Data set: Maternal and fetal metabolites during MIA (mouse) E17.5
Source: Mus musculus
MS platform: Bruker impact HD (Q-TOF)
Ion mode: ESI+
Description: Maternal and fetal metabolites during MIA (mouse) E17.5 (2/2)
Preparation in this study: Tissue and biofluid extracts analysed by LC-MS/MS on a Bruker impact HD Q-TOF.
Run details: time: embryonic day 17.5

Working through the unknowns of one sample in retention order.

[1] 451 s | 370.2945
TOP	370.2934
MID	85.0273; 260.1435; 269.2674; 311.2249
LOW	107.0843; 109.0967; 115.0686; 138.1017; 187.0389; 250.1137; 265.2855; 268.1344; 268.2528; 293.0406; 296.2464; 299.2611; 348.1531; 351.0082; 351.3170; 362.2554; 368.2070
Tentative composition C21H40NO4+.

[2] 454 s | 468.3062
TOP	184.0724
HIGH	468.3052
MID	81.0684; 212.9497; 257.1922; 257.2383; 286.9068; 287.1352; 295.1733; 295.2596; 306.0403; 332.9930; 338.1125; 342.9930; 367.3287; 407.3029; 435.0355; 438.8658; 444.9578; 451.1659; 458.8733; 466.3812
Tentative composition C22H47NO7P+. Class: Glycerophospholipids.
Assigned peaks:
  468.3052 = C22H47NO7P+ precursor
  295.2596 = C19H35O2+
  184.0724 = C5H15NO4P+
  81.0684 = C6H9+

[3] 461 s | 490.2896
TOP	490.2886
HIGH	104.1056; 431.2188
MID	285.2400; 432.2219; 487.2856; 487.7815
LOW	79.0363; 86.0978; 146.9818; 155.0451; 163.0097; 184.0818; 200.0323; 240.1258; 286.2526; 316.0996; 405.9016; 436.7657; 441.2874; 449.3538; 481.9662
The ion is C22H46NNaO7P+.

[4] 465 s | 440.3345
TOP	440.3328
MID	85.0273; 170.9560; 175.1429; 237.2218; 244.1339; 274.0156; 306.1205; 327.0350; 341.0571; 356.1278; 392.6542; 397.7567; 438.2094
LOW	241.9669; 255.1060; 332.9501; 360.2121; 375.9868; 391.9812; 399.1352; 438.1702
Tentative composition C25H46NO5+. A better scan would help confirm this.

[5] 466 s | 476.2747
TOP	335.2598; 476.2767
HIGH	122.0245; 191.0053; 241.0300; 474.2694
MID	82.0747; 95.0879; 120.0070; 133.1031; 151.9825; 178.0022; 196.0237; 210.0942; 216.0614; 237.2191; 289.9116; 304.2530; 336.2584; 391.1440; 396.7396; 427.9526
Tentative composition C23H43NO7P+. A better scan would help confirm this.

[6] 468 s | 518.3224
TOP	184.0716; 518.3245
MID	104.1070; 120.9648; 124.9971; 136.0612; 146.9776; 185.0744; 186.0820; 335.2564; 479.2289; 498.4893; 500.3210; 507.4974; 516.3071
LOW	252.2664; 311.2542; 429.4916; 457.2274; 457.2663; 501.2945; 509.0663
Likely formula C26H48NO7P ([M+H]+, ion C26H49NO7P+).
Assigned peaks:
  518.3245 = C26H49NO7P+ precursor
  501.2945 = C26H46O7P+ (loss of NH3)
  457.2663 = C24H42O6P+ (loss of C2H7NO)
  335.2564 = C21H35O3+
  252.2664 = C17H34N+
  184.0716 = C5H15NO4P+
  104.1070 = C5H14NO+

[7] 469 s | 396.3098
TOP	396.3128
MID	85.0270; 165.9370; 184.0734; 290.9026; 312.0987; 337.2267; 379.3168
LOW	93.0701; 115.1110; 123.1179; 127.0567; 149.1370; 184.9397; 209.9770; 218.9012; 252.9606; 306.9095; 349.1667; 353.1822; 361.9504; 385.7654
Small ions: 93.0701 C7H9+, 85.0270 C4H5O2+. No formula scored well. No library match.

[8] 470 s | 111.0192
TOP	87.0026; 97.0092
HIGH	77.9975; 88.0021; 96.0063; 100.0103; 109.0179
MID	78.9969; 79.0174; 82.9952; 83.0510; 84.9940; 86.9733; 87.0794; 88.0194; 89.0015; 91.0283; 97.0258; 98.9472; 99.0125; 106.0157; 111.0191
No formula scored well. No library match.

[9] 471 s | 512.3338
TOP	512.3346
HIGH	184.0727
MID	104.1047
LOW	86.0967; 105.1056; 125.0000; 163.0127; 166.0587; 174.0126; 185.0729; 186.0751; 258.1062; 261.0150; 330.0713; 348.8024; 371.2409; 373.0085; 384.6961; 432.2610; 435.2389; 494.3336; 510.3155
Likely formula C24H50NO8P ([M+H]+, ion C24H51NO8P+). Class: Glycerophospholipids.
Assigned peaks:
  512.3346 = C24H51NO8P+ precursor
  184.0727 = C5H15NO4P+
  125.0000 = C2H6O4P+
  86.0967 = C5H12N+

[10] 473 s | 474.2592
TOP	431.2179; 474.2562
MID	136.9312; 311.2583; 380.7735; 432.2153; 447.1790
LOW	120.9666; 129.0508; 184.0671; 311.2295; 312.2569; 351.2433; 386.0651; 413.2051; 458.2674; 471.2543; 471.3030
Tentative composition C21H42NNaO7P+.

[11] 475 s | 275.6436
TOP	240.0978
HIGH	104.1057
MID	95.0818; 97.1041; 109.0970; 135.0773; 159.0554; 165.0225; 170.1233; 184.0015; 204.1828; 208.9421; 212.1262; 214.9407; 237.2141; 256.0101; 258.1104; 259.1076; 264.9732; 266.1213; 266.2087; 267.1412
No formula scored well. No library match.

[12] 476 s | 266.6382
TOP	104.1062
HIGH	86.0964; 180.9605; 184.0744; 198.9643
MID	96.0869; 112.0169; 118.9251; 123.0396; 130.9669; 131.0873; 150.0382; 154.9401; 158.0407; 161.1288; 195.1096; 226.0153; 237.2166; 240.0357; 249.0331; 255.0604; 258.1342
No formula scored well. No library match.

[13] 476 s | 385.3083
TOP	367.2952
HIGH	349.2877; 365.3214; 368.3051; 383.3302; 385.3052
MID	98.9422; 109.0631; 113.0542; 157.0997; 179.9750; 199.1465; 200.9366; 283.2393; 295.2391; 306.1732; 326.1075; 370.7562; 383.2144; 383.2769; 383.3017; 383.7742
The ion is C26H41O2+. A better scan would help confirm this. Much of the strong signal is not assigned to this ion.

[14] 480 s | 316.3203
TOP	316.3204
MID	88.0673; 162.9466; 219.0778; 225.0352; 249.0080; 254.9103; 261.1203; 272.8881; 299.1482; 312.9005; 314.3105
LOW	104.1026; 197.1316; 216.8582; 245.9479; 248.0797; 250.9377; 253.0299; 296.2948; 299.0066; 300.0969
Tentative composition C19H42NO2+.

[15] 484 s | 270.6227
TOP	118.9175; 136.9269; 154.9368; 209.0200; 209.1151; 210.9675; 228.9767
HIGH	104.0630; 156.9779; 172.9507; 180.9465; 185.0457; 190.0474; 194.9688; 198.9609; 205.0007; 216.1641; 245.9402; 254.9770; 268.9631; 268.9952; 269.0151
Likely inorganic or metal-containing ion.
